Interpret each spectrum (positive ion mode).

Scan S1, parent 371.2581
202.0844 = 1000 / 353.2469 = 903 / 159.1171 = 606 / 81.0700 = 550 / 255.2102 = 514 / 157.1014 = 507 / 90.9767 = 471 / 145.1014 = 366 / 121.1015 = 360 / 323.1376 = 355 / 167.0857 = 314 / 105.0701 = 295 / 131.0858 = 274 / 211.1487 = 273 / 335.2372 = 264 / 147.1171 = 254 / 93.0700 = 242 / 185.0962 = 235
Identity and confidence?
The ion is C24H35O3+. Retention time: 3.7 min.
Chance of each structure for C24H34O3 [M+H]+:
- CC1(C2CCC3C4CC=C5CC(O)CCC5(C)C4CCC32C)C=CC(=O)O1 (7%)
- 3beta-Hydroxychola-5,16,22-trien-24-oic Acid, CC(C=CC(=O)O)C1=CCC2C3CC=C4CC(O)CCC4(C)C3CCC12C (7%)
- not listed (86%)
Assigned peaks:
- 353.2469: C24H33O2+ (H2O lost)
- 335.2372: C24H31O+ (2 H2O lost)
- 255.2102: C19H27+
- 211.1487: C16H19+
- 185.0962: C13H13O+
- 167.0857: C13H11+
- 159.1171: C12H15+
- 157.1014: C12H13+
- 147.1171: C11H15+
- 145.1014: C11H13+
- 131.0858: C10H11+
- 121.1015: C9H13+
- 105.0701: C8H9+
- 93.0700: C7H9+
- 81.0700: C6H9+

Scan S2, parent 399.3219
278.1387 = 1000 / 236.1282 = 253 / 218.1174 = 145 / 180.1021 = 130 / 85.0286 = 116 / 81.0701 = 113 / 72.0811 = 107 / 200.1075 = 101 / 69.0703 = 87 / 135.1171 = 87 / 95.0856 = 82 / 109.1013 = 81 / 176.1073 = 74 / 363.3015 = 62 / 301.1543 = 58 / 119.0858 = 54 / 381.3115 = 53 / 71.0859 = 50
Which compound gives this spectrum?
The ion is C22H43N2O4+. Another ion of the same compound would help confirm this. Some main peaks are unassigned, so the spectrum may be mixed. Retention time: 3.6 min.

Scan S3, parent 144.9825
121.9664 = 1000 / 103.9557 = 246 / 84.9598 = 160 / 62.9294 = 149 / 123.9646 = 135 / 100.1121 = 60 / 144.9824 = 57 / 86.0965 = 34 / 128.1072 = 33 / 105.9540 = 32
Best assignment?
Reads as inorganic or metal-containing ion. Retention time: 3.8 min.

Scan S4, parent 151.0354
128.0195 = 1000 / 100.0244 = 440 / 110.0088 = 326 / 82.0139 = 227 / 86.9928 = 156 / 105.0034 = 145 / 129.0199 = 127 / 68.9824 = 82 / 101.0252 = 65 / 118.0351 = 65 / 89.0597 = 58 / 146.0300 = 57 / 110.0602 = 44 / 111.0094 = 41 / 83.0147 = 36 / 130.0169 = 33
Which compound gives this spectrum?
Likely magnesium adduct ion: MgC5H7N2O2+. Retention time: 3.6 min.

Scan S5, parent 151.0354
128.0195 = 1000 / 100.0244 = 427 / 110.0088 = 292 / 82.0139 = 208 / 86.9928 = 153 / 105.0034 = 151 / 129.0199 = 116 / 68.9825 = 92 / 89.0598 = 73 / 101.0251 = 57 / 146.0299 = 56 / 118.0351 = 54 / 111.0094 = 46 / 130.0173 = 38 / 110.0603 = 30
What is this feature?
Likely magnesium adduct ion: MgC5H7N2O2+. Retention time: 3.4 min.

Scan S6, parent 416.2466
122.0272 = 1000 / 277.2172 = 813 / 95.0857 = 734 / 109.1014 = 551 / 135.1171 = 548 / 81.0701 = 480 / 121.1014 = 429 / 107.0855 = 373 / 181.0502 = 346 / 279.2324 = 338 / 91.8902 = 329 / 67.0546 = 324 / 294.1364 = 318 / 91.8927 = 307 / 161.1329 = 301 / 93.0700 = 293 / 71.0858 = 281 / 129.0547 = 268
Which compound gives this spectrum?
Ion formula probably C21H38NO5S+. Retention time: 3.8 min.
Assigned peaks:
- 294.1364: C12H24NO5S+
- 279.2324: C18H31O2+
- 277.2172: C18H29O2+
- 181.0502: C9H9O4+
- 161.1329: C12H17+
- 135.1171: C10H15+
- 129.0547: C6H9O3+
- 122.0272: C3H8NO2S+
- 121.1014: C9H13+
- 109.1014: C8H13+
- 107.0855: C8H11+
- 95.0857: C7H11+
- 93.0700: C7H9+
- 81.0701: C6H9+
- 71.0858: C5H11+
- 67.0546: C5H7+

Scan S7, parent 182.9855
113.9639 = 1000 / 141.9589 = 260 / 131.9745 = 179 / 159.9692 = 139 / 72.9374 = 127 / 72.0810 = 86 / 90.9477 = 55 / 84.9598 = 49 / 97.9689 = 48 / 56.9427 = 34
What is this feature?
Reads as inorganic or metal-containing ion. Retention time: 3.8 min.

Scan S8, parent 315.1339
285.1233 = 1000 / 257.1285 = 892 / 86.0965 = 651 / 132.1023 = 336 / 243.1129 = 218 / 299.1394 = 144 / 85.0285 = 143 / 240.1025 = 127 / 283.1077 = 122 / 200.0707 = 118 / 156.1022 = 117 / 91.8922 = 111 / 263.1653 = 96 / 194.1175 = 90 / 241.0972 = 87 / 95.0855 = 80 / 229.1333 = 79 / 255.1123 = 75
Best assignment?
The ion is C17H19N2O4+. A better scan would help confirm this. Retention time: 3.7 min.
Assigned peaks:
- 285.1233: C16H17N2O3+ (CH2O lost)
- 283.1077: C16H15N2O3+ (CH4O lost)
- 257.1285: C15H17N2O2+ (C2H2O2 lost)
- 255.1123: C15H15N2O2+ (C2H4O2 lost)
- 243.1129: C14H15N2O2+ (C3H4O2 lost)
- 241.0972: C14H13N2O2+ (C3H6O2 lost)
- 240.1025: C15H14NO2+ (C2H5NO2 lost)
- 229.1333: C14H17N2O+ (C3H2O3 lost)
- 200.0707: C12H10NO2+
- 194.1175: C11H16NO2+
- 156.1022: C8H14NO2+
- 95.0855: C7H11+
- 86.0965: C5H12N+
- 85.0285: C4H5O2+

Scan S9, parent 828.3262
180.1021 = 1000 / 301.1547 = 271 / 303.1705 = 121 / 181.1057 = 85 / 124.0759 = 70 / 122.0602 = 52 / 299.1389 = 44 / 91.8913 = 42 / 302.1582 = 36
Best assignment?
By mass alone: 124.0759 C7H10NO+, 122.0602 C7H8NO+. Retention time: 3.2 min.

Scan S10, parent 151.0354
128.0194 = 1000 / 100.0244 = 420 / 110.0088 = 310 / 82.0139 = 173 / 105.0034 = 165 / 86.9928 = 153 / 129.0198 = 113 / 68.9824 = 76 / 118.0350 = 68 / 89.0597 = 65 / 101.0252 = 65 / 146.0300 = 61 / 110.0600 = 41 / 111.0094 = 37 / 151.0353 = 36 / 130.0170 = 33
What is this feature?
Likely magnesium adduct ion: MgC5H7N2O2+. Retention time: 4.0 min.

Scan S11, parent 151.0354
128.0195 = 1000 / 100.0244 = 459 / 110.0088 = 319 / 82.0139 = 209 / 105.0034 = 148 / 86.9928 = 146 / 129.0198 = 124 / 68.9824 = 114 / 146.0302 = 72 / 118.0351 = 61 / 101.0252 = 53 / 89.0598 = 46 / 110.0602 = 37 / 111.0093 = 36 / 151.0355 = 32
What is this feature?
Likely magnesium adduct ion: MgC5H7N2O2+. Retention time: 4.1 min.

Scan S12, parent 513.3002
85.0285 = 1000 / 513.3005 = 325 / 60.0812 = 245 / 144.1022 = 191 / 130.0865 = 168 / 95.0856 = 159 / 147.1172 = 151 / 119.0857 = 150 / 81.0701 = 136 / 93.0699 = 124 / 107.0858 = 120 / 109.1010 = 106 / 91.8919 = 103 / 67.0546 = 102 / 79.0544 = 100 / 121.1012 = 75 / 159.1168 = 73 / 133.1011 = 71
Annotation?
By mass alone: 159.1168 C12H15+, 147.1172 C11H15+, 144.1022 C7H14NO2+, 133.1011 C10H13+, 130.0865 C6H12NO2+, 121.1012 C9H13+, 119.0857 C9H11+, 109.1010 C8H13+, 107.0858 C8H11+, 95.0856 C7H11+, 93.0699 C7H9+, 85.0285 C4H5O2+, 81.0701 C6H9+, 79.0544 C6H7+, 67.0546 C5H7+, 60.0812 C3H10N+. Retention time: 3.5 min.

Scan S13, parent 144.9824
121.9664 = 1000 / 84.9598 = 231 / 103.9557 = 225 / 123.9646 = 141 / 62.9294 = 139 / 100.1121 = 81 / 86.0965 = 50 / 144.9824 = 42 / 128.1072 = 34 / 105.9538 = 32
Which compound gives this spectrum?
Reads as inorganic or metal-containing ion. Retention time: 3.6 min.

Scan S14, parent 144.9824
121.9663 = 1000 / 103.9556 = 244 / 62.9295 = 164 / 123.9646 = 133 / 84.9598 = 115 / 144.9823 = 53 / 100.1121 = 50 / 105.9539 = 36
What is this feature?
Reads as inorganic or metal-containing ion. Retention time: 4.0 min.

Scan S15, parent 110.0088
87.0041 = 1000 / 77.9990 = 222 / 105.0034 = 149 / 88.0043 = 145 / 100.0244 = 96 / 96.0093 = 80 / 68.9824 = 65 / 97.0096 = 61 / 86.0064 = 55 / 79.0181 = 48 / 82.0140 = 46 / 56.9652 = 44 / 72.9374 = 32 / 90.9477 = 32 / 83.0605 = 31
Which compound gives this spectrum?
Likely magnesium adduct ion: MgC3H4NO2+. Retention time: 4.1 min.

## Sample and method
Organism: Homo sapiens
MS platform: Q Exactive
Study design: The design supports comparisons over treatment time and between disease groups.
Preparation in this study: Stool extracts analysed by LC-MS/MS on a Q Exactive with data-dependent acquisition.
Time: week 0
Clinical group: inflammatory bowel disease
Material: feces
Data set: Untargeted Metabolomics Samples UCSD
